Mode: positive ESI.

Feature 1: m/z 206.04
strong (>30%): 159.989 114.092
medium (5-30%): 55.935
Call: Likely inorganic or metal-containing ion. This scan alone may not settle the call. Elutes at 0.7 min.

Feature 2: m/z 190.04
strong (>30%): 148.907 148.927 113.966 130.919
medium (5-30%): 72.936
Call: Likely inorganic or metal-containing ion. This scan alone may not settle the call. Elutes at 0.7 min.

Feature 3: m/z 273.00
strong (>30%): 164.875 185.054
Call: Likely inorganic or metal-containing ion. This scan alone may not settle the call. Elutes at 0.7 min.

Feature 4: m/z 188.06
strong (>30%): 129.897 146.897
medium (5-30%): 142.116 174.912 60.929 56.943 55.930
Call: Likely inorganic or metal-containing ion. Elutes at 0.7 min.

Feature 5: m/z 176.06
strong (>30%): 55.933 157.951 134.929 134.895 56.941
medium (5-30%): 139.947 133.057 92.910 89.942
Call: Likely inorganic or metal-containing ion. This scan alone may not settle the call. Elutes at 0.7 min.

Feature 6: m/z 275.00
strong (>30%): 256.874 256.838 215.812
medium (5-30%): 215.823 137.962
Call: Likely inorganic or metal-containing ion. This scan alone may not settle the call. Elutes at 0.7 min.

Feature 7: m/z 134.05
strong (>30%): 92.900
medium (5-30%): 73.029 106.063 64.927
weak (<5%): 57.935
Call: Likely inorganic or metal-containing ion. This scan alone may not settle the call. Elutes at 0.7 min.

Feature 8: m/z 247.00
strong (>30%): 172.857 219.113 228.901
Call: Likely inorganic or metal-containing ion. This scan alone may not settle the call. Elutes at 0.7 min.

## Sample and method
Sample origin: Mus musculus
Mass spectrometer: ABI Sciex 5600 TripleTOF
Genotype: Ahr heterozygous (Ahr+/-)
Treatment: none (chow diet)
Material: serum
This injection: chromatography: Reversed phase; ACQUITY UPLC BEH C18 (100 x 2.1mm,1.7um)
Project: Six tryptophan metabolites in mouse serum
